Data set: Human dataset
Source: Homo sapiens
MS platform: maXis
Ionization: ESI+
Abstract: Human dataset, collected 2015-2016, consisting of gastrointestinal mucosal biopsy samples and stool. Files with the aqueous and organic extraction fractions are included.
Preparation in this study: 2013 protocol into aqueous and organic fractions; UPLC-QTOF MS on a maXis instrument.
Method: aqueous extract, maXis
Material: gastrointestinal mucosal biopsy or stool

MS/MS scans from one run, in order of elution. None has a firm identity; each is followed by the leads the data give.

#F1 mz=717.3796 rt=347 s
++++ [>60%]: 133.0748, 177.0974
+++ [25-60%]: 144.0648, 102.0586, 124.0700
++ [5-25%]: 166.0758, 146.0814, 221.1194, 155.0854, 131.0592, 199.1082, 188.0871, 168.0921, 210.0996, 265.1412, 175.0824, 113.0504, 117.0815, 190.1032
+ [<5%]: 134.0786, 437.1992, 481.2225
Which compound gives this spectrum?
By mass alone: 155.0854 C12H11+, 144.0648 C6H10NO3+.

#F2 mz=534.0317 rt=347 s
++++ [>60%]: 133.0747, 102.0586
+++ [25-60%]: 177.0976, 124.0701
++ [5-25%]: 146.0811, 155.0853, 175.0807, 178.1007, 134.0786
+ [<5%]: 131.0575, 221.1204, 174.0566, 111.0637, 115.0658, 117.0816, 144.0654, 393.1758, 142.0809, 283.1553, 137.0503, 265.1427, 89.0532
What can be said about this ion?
By mass alone: 155.0853 C12H11+, 146.0811 C6H12NO3+.

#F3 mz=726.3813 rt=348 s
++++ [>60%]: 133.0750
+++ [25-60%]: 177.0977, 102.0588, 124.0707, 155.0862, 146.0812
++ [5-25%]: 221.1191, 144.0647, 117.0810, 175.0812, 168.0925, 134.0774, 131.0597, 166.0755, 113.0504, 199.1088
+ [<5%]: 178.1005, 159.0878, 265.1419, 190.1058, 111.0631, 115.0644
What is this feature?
By mass alone: 155.0862 C12H11+, 146.0812 C6H12NO3+, 131.0597 C8H7N2+.

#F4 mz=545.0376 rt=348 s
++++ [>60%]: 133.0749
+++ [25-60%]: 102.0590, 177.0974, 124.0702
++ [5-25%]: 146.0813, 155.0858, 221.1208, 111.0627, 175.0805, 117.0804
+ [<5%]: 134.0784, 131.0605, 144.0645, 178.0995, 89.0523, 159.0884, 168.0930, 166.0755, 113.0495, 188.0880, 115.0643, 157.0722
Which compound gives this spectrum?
By mass alone: 155.0858 C12H11+, 146.0813 C6H12NO3+.

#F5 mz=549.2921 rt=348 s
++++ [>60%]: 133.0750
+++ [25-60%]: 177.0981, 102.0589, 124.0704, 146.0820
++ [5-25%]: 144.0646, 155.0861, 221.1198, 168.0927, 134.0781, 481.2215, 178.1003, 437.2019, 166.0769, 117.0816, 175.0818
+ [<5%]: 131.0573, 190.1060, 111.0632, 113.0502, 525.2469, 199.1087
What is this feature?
Ion formula probably C28H47NaO7P+. Another ion of the same compound would help confirm this. Much of the strong signal is not assigned to this ion.

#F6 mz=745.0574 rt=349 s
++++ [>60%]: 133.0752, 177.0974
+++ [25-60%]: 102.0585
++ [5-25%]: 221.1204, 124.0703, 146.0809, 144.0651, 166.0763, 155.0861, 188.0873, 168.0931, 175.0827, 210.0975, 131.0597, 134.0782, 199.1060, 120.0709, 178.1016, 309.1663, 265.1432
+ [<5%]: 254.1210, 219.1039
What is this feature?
By mass alone: 155.0861 C12H11+, 146.0809 C6H12NO3+, 144.0651 C6H10NO3+, 131.0597 C8H7N2+.

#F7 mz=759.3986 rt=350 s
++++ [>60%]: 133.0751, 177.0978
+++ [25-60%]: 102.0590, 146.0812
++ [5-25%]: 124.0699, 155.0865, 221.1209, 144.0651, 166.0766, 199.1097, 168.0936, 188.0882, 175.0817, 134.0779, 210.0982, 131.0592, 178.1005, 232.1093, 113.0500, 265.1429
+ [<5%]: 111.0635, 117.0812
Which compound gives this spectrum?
By mass alone: 146.0812 C6H12NO3+, 144.0651 C6H10NO3+.

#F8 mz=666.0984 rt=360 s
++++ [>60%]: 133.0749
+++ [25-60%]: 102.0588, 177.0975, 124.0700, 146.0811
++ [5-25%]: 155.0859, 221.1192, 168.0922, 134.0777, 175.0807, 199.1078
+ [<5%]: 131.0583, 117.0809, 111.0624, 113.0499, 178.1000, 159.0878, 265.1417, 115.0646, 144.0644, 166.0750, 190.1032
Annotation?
By mass alone: 155.0859 C12H11+, 146.0811 C6H12NO3+.

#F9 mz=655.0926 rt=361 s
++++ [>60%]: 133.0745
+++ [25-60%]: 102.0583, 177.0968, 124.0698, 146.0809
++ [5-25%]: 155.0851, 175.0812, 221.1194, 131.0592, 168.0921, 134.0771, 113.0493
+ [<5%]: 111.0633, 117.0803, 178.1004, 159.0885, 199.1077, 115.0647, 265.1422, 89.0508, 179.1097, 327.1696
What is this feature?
By mass alone: 155.0851 C12H11+, 146.0809 C6H12NO3+.

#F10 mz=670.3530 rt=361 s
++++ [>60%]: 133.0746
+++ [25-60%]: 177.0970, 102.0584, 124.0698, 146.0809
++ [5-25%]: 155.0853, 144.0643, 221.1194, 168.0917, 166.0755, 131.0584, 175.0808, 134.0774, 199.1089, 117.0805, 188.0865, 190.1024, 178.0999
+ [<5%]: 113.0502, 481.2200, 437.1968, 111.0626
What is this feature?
By mass alone: 155.0853 C12H11+, 146.0809 C6H12NO3+.

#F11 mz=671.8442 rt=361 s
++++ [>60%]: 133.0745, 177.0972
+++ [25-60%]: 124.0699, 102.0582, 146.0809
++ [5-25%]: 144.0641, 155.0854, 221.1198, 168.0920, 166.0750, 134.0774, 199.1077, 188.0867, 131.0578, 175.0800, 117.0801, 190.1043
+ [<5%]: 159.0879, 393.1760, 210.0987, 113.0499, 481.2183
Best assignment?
By mass alone: 155.0854 C12H11+, 146.0809 C6H12NO3+.

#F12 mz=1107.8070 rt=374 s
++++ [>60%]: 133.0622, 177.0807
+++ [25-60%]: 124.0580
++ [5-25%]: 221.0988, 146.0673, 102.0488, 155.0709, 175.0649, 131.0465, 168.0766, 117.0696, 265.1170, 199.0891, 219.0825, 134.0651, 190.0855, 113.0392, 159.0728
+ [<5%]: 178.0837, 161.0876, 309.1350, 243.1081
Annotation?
By mass alone: 117.0696 C9H9+, 113.0392 C9H5+.

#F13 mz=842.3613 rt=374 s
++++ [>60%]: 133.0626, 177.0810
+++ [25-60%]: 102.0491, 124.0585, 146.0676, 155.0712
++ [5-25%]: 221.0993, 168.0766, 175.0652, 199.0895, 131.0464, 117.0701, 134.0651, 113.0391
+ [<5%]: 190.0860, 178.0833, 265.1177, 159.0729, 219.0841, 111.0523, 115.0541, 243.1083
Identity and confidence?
By mass alone: 117.0701 C9H9+, 113.0391 C9H5+.

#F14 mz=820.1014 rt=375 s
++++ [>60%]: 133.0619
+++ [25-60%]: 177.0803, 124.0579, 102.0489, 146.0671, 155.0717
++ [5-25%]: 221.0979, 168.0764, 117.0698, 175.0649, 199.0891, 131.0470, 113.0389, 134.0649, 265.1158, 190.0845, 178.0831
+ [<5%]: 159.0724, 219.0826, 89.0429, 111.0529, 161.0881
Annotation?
By mass alone: 117.0698 C9H9+, 113.0389 C9H5+.

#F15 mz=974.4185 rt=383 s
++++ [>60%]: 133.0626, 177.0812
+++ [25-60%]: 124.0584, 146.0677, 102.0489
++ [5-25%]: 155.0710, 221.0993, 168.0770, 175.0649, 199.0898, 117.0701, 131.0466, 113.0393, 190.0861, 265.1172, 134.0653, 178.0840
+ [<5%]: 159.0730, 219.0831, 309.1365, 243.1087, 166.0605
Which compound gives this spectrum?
By mass alone: 117.0701 C9H9+, 113.0393 C9H5+.

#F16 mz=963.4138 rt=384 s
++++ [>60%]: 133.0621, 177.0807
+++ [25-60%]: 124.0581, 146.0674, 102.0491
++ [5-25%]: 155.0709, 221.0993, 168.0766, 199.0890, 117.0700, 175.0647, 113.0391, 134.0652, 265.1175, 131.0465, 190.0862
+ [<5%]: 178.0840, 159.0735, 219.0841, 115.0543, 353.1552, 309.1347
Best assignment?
By mass alone: 117.0700 C9H9+, 113.0391 C9H5+.

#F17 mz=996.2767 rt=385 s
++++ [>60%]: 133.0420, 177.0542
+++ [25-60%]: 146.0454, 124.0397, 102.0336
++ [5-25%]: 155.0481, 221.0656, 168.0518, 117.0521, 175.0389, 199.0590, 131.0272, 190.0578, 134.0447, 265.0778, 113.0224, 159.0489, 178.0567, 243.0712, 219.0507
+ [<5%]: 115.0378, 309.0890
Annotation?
By mass alone: 124.0397 C6H6NO2+, 102.0336 C7H4N+.

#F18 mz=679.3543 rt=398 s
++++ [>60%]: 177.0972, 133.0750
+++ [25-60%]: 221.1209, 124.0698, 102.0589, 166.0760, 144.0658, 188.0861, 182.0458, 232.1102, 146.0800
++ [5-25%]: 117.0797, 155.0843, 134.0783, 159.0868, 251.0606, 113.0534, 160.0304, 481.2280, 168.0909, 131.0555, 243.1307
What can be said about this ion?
By mass alone: 146.0800 C6H12NO3+.

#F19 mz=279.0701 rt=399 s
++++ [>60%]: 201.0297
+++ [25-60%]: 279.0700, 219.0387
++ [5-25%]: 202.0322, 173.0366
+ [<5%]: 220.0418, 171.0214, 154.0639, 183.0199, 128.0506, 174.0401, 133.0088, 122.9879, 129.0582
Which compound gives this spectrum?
Likely metal adduct ion. Estimated probability 0.56.

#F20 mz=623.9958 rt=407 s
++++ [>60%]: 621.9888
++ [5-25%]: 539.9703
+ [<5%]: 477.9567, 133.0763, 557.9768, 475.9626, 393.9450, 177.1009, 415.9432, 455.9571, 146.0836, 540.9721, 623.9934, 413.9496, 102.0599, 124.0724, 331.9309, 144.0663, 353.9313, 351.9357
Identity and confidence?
Likely inorganic or metal-containing ion. Estimated probability 0.80.

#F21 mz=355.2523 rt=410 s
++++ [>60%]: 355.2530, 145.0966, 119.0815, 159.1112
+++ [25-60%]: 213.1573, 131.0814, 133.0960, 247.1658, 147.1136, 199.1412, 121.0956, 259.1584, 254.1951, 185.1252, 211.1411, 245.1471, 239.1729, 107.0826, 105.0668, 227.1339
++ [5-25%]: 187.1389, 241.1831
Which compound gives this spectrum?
By mass alone: 133.0960 C5H13N2O2+, 121.0956 C4H13N2O2+.

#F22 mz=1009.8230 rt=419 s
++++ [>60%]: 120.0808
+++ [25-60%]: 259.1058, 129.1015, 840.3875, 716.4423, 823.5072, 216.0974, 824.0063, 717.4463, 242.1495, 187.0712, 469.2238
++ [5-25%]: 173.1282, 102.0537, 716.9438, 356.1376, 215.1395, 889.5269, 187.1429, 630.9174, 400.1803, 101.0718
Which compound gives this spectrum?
By mass alone: 120.0808 C8H10N+, 102.0537 C4H8NO2+, 101.0718 C4H9N2O+.
